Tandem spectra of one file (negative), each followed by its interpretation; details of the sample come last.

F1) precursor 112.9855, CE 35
64.9158 78, 68.9953 999 = CF3-, 71.9695 70, 84.9900 82 = CF3O-
Best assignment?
Tentatively Trifluoroacetic acid, O=C(O)C(F)(F)F (C2HF3O2, [M-H]-). Confidence 0.51. RT = 4.0 min.
Candidates for C2HF3O2 [M-H]-, with the chance of each: Trifluoroacetic acid, O=C(O)C(F)(F)F (0.51) | 2,2-difluoro-2-hydroxyacetyl fluoride, O=C(F)C(O)(F)F (0.17) | fluoro 2,2-difluoroacetate, O=C(OF)C(F)F (0.04) | none of these (0.28)

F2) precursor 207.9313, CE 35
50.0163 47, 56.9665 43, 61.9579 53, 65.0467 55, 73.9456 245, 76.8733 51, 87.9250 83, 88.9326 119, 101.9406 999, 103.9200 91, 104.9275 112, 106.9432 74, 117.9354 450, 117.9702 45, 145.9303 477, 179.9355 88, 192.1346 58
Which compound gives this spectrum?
Likely inorganic or metal-containing ion. Confidence 0.80. RT = 4.0 min

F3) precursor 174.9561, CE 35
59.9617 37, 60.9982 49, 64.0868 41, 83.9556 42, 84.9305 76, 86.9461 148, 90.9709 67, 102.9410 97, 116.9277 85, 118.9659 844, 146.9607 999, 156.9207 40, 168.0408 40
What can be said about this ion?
Reads as calcium adduct ion (CaC3H3O6-). Confidence 0.89. RT = 4.0 min

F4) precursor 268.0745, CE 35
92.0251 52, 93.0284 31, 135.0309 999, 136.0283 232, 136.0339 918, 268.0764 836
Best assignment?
Not annotated. RT = 4.0 min

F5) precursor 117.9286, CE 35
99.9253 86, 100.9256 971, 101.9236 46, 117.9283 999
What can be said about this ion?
Likely inorganic or metal-containing ion. This scan alone may not settle the call. Confidence 0.78. RT = 4.0 min

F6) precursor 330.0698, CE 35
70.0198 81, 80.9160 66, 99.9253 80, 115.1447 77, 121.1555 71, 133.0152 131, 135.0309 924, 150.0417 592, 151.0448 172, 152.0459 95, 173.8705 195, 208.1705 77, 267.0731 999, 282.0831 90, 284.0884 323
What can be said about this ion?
No annotation. RT = 4.0 min

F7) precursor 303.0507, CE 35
135.0307 999 = C5H3N4O-, 267.0730 976 = C10H11N4O5-
Annotation?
Likely Inosine, O=c1nc[nH]c2c1ncn2C1OC(CO)C(O)C1O (C10H12N4O5, [M+Cl]-). Confidence 0.78. RT = 4.0 min.
Candidates for C10H12N4O5 [M+Cl]-, with the chance of each: Inosine, O=c1nc[nH]c2c1ncn2C1OC(CO)C(O)C1O (0.78) | none of these (0.22)

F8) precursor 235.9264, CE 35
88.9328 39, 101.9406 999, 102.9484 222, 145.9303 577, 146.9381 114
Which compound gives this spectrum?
Likely inorganic or metal-containing ion. Confidence 0.80. RT = 4.1 min

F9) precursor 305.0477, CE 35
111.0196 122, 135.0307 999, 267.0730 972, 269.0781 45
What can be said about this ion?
Likely Inosine, O=c1nc[nH]c2c1ncn2C1OC(CO)C(O)C1O (C10H12N4O5, [M+Cl]-). Likely class: Purine nucleosides. What was isolated is the M+2 isotope of that ion. Confidence 0.74. RT = 4.1 min

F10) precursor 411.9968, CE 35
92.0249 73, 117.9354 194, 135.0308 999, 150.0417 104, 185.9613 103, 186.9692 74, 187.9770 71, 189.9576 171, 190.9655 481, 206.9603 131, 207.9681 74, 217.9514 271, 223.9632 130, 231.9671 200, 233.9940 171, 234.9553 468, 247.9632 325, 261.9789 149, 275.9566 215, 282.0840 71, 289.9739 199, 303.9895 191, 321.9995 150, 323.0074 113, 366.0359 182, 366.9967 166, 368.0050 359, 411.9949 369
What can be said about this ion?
Neutral losses: CO2 to 368.0050. RT = 4.1 min

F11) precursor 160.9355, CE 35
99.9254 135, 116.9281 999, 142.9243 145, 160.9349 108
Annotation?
Likely inorganic or metal-containing ion. Confidence 0.80. RT = 4.1 min

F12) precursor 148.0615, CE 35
70.0293 678 = C3H4NO-, 94.0933 176, 120.0661 999 = C4H10NO3-, 148.0609 187 = precursor
Which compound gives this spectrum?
Tentative composition C5H10NO4-. Confidence 0.81. RT = 4.1 min

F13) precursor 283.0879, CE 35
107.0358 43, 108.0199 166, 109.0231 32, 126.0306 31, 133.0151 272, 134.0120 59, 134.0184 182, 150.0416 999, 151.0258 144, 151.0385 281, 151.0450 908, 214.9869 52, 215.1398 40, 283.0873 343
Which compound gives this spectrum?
Tentatively Guanosine, Nc1nc2c(ncn2C2OC(CO)C(O)C2O)c(=O)[nH]1 (C10H13N5O5, [M-H]-). Likely class: Purine nucleosides. What was isolated is the M+1 isotope of that ion. Confidence 0.61. RT = 4.1 min

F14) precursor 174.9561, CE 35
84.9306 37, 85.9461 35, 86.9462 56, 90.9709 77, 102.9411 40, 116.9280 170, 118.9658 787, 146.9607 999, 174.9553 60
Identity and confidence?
Reads as calcium adduct ion (CaC3H3O6-). Confidence 0.89. RT = 4.1 min

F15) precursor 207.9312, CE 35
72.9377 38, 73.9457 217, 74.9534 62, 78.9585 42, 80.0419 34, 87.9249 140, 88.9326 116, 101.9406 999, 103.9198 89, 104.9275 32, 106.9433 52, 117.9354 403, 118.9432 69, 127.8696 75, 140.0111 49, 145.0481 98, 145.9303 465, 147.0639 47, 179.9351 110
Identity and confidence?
Likely inorganic or metal-containing ion. Confidence 0.80. RT = 4.1 min

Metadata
Source: Homo sapiens
Mass spectrometer: Thermo Fusion Tribrid Orbitrap
Material: colon biopsy
Treatment: after FMT-AID
Clinical group: ulcerative colitis
Sample metadata: sample source: Biopsy; factor: Post-FMT; chromatography: Reversed phase; ACQUITY UPLC CSH C18 (100 x 1 mm, 1.7 um)
Project: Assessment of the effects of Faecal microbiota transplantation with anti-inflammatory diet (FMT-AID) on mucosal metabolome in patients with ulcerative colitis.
